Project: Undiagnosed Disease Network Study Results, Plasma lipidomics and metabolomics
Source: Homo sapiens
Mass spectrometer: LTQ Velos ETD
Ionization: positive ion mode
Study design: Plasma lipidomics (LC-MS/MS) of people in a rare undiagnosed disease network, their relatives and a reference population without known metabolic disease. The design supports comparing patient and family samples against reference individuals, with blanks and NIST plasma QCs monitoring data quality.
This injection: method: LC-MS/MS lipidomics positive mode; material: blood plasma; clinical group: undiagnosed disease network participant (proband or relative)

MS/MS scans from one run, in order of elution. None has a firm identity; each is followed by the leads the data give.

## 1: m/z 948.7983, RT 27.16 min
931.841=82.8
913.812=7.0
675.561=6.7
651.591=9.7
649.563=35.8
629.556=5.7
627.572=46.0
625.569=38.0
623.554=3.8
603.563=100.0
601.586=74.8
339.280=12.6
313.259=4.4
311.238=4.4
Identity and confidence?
Composition C61H106NO6+; not identified further. This scan alone may not settle the call.

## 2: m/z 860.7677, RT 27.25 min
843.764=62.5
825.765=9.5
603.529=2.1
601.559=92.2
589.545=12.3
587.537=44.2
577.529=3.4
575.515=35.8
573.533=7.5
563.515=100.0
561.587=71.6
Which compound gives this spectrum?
Best ion formula, uncertain: C54H102NO6+. Confidence 0.80.
Peak formulas, by exact mass: 589.545 C38H71NO3+•; 601.559 C40H73O3+

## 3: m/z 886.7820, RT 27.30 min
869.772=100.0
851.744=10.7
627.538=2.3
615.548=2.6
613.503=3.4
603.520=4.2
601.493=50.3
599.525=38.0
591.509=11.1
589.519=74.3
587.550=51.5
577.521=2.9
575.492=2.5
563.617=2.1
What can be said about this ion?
Composition C56H104NO6+; not identified further.

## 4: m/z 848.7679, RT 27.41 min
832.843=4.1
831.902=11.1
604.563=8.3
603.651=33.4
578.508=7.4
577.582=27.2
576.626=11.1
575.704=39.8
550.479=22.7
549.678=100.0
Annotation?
Composition C53H102NO6+; not identified further. This scan alone may not settle the call.

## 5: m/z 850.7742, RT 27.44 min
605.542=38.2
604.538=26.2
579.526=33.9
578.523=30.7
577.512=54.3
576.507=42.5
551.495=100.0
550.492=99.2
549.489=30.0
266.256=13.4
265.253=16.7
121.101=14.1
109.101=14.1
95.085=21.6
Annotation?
Composition C53H102NO6+; not identified further. What was isolated is the M+2 isotope of that ion.

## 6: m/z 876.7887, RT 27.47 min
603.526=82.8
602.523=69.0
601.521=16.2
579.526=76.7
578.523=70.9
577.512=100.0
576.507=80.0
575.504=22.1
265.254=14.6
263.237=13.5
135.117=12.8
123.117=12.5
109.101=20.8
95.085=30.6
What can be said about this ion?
Best ion formula, uncertain: C55H104NO6+. What was isolated is the M+2 isotope of that ion.

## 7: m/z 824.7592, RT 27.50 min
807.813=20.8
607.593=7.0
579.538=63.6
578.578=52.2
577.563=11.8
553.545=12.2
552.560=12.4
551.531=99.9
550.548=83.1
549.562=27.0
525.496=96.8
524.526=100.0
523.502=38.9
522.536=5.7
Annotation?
Best ion formula, uncertain: C51H100NO6+. What was isolated is the M+2 isotope of that ion.

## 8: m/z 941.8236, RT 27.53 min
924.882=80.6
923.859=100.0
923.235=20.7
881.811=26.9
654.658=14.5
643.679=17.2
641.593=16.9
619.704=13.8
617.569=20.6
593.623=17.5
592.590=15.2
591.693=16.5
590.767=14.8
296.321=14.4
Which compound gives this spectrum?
Composition C59H109N2O6+; not identified further. Another ion of the same compound would help confirm this.
